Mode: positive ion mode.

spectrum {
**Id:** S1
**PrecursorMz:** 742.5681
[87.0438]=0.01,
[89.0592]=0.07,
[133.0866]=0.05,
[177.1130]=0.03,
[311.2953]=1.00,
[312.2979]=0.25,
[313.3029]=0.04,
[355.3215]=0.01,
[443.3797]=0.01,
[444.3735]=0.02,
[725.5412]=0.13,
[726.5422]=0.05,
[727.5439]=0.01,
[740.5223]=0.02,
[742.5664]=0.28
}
Tentatively CCCCCCCCCCCCCCCCCC(=O)OCCOCCOCCOCCOCCOCCOCCOCCOCCOCCO or a related isomer (C38H76O12, [M+NH4]+). Confidence 0.69. RT = 452 s.
Peaks:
89.0592: C4H9O2+
133.0866: C6H13O3+
311.2953: C20H39O2+
725.5412: C38H77O12+ loss of NH3
742.5664: C38H80NO12+ precursor
Candidates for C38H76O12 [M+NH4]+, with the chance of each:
CCCCCCCCCCCCCCCCCC(=O)OCCOCCOCCOCCOCCOCCOCCOCCOCCOCCO, p=0.69
something else, p=0.31

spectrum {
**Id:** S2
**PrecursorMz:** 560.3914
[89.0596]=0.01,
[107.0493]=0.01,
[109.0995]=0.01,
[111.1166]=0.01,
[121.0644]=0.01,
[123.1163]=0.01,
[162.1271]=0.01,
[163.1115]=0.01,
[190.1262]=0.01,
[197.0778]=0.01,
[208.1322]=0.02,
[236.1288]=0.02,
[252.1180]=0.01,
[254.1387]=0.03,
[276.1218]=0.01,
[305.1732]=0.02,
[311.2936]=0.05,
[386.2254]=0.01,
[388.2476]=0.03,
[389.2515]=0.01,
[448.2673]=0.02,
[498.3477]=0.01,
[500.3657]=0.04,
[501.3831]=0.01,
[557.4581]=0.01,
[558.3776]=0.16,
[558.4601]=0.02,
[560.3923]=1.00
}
Low-mass fragments fit 162.1271 C11H16N+, 89.0596 C4H9O2+. No confident formula. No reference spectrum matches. RT = 461 s

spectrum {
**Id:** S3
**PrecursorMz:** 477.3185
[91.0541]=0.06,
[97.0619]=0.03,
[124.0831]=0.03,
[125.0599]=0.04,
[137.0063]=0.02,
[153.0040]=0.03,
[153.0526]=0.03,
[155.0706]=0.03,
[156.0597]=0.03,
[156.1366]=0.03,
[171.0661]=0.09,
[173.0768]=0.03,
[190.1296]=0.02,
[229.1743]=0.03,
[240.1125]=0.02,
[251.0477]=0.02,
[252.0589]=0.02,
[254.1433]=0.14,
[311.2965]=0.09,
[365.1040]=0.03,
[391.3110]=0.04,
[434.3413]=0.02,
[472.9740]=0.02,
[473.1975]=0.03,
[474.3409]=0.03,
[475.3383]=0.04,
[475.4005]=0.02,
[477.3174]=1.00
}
Low-mass fragments fit 155.0706 C8H11O3+, 91.0541 C7H7+. No confident formula. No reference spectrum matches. RT = 462 s

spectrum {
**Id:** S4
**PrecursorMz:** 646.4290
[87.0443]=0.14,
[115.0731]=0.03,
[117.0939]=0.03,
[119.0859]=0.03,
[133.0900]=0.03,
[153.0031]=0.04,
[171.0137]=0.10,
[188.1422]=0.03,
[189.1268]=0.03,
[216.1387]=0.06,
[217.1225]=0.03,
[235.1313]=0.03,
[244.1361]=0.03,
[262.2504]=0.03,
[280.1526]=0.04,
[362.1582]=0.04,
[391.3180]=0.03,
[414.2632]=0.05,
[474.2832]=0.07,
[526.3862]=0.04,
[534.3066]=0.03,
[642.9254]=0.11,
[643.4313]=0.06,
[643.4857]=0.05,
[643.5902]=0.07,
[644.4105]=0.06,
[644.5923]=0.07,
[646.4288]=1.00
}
Low-mass fragments fit 119.0859 C9H11+, 87.0443 C4H7O2+. No confident formula. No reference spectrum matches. RT = 463 s

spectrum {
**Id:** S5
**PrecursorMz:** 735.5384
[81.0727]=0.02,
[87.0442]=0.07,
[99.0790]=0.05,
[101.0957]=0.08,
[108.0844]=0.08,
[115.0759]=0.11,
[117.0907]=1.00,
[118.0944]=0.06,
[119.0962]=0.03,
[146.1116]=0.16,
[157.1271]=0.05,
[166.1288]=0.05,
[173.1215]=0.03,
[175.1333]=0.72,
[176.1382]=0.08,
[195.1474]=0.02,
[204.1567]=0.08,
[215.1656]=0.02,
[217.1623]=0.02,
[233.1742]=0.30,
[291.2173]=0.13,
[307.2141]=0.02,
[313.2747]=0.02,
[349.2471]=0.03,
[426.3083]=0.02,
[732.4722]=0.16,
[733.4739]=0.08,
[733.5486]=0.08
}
Low-mass fragments fit 115.0759 C6H11O2+, 87.0442 C4H7O2+. No confident formula. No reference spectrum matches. RT = 464 s

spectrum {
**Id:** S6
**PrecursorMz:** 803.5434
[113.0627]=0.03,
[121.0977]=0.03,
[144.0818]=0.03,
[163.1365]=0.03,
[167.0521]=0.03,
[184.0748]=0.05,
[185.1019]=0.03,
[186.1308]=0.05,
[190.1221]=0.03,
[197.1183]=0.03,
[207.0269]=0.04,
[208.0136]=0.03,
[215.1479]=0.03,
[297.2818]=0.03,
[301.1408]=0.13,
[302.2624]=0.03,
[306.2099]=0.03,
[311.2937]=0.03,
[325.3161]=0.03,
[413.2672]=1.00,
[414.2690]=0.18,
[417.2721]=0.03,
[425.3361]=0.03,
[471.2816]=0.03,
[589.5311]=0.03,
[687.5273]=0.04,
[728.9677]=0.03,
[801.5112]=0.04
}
Best ion formula, uncertain: C48H76NaO8+. Confidence 0.84. RT = 470 s.
Peaks:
301.1408: C16H22NaO4+

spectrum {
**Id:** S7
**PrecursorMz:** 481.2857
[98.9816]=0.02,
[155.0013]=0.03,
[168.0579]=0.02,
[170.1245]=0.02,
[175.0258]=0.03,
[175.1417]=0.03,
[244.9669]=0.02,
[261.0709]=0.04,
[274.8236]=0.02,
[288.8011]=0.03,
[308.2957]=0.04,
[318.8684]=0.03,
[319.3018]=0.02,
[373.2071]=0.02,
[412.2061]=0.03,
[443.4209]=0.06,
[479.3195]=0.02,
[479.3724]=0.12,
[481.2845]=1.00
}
The ion is C28H43NaO3P+. Another ion of the same compound would help confirm this. RT = 476 s

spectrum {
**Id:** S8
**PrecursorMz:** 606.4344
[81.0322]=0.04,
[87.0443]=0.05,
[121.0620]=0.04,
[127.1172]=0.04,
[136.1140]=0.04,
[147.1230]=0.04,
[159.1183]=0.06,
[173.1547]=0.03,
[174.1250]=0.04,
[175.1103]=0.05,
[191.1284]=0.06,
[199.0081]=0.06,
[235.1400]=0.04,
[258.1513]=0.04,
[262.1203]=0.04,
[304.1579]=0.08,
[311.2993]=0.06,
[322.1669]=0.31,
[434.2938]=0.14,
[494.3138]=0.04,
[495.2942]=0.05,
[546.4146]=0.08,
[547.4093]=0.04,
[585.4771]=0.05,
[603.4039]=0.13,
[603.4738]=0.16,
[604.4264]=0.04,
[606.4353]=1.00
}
Neutral losses: C2H4O2 to 546.4146. Low-mass fragments fit 173.1547 C10H21O2+, 147.1230 C5H15N4O+, 87.0443 C4H7O2+. No confident formula. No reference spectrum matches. RT = 481 s

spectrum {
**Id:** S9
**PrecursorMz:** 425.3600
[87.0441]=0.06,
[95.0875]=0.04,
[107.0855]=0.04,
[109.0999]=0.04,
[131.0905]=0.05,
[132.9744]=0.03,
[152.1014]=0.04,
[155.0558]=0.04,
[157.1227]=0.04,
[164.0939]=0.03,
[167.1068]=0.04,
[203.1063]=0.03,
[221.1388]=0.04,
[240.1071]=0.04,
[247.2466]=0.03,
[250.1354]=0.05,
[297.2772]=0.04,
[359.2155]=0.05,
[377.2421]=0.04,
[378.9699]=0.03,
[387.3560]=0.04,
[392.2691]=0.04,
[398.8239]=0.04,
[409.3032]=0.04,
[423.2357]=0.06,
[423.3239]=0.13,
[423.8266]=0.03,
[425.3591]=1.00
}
The ion is C24H50NaO4+. Another ion of the same compound would help confirm this. RT = 487 s

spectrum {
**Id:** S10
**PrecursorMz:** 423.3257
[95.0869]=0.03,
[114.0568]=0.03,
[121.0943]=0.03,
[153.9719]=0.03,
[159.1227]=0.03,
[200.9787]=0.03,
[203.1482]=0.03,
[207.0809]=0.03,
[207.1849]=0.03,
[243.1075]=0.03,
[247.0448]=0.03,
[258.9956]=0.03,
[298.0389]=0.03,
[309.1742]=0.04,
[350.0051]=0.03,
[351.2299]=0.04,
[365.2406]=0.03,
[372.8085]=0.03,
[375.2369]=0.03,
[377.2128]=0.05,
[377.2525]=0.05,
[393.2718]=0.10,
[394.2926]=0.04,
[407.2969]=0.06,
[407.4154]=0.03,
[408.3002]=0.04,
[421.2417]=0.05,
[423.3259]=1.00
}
Best ion formula, uncertain: C29H43O2+. This scan alone may not settle the call. RT = 497 s

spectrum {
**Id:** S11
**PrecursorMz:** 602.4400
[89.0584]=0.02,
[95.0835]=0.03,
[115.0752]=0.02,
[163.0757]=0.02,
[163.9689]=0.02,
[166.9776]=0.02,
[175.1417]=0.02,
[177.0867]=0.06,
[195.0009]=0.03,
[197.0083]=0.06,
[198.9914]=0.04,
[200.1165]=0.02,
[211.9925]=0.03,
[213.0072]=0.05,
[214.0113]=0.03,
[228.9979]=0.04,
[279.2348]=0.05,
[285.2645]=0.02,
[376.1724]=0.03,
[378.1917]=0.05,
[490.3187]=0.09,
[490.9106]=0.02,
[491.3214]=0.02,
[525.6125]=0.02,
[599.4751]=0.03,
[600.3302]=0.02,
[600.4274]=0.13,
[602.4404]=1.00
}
Best ion formula, uncertain: C36H60NO6+. This scan alone may not settle the call. RT = 501 s

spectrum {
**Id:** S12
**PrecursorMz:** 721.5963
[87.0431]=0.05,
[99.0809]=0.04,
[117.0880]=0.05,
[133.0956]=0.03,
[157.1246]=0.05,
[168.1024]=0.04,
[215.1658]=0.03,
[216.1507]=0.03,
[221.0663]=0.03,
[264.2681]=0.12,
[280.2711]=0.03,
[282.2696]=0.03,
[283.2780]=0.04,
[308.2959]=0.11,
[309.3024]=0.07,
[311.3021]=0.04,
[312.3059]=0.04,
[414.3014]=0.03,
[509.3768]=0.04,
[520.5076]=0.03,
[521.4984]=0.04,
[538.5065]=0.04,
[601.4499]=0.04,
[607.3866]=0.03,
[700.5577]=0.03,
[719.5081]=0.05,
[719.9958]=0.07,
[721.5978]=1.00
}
Low-mass fragments fit 99.0809 C6H11O+, 87.0431 C4H7O2+. No confident formula. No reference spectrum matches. RT = 508 s

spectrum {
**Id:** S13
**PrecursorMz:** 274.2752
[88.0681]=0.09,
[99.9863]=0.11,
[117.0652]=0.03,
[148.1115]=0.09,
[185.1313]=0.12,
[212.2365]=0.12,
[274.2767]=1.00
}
No confident formula. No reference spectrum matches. RT = 510 s

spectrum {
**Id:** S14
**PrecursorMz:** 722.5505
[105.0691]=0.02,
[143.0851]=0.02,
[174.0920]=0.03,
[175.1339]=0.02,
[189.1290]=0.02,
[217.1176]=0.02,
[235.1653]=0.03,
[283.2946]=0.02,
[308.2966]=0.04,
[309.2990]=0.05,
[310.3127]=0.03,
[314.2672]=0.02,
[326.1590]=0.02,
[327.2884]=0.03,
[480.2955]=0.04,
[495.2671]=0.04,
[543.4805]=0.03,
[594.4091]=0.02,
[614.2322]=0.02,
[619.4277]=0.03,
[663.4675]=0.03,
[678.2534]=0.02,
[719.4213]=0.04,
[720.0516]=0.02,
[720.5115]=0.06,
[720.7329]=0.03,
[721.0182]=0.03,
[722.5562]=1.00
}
The ion is C40H77NNaO8+. Another ion of the same compound would help confirm this. RT = 522 s

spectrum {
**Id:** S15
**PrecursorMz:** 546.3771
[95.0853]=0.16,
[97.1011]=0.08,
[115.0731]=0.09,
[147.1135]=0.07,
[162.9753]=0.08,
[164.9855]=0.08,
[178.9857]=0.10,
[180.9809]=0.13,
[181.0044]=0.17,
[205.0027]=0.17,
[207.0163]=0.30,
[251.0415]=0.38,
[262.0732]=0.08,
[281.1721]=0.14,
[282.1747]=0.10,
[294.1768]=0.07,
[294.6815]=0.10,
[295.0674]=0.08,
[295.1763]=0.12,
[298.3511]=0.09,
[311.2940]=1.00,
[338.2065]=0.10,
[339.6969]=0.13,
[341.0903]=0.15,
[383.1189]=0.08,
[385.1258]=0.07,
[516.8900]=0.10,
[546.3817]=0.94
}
Low-mass fragments fit 97.1011 C7H13+, 95.0853 C7H11+. No confident formula. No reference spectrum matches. RT = 537 s

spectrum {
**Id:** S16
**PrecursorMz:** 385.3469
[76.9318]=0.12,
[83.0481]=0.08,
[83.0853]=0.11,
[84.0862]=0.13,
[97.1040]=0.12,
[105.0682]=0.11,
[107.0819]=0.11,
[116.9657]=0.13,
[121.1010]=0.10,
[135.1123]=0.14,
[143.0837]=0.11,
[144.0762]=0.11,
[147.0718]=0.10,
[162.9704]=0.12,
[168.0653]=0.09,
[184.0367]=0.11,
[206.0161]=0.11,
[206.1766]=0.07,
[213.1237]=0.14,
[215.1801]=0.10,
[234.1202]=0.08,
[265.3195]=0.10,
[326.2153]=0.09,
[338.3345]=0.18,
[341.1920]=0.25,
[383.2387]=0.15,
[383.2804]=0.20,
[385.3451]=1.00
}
Best ion formula, uncertain: C27H45O+. Some main peaks are unassigned, so the spectrum may be mixed. RT = 540 s

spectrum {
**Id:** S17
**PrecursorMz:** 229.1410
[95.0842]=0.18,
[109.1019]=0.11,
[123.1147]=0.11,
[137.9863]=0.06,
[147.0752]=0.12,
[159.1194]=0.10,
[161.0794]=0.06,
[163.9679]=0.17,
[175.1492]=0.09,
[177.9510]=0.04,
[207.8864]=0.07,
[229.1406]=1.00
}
Neutral losses: C5H8 to 161.0794. No confident formula. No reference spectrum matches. RT = 541 s

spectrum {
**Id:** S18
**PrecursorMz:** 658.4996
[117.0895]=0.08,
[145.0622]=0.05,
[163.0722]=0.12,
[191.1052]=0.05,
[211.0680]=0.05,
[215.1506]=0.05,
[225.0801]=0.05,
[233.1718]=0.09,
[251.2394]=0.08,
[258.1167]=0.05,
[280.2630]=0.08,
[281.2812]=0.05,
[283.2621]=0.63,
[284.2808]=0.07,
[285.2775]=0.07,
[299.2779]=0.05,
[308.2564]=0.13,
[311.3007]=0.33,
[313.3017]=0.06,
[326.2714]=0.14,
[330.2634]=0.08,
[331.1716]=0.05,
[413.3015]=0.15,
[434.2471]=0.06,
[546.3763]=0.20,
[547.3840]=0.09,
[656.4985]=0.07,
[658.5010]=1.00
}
No confident formula. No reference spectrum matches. RT = 545 s

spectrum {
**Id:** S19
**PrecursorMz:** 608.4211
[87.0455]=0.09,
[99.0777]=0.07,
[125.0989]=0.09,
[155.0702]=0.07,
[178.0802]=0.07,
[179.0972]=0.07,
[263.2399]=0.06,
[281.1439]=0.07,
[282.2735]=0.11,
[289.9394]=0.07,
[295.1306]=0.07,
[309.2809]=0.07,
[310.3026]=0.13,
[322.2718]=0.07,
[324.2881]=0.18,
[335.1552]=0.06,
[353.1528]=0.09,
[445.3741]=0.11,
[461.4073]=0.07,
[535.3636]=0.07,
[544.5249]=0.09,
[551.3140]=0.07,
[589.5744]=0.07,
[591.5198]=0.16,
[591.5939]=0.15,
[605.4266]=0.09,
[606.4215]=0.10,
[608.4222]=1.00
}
Best ion formula, uncertain: C36H60NNaO3P+. Another ion of the same compound would help confirm this. RT = 558 s

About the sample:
Acquired on: maXis
Run details: run type: blank; method: RP C18 LC-MS/MS positive, maXis qTOF
Dataset: AMG 500 antibiotics 09222016
Keywords: Fecal, American Gut, antibiotic
